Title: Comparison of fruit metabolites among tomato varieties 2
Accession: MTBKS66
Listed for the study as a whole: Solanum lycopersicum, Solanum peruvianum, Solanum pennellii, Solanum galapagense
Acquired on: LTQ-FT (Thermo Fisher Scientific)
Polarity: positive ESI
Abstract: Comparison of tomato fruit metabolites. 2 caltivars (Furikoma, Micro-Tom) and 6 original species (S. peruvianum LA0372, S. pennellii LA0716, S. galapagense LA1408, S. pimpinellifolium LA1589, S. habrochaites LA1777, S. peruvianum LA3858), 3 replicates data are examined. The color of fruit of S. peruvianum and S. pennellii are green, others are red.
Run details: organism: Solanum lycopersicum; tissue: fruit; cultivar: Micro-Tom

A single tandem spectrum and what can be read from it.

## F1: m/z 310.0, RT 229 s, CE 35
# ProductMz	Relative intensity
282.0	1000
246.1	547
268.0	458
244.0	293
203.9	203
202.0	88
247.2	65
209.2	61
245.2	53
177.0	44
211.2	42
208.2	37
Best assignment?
Likely inorganic or metal-containing ion. This scan alone may not settle the call.
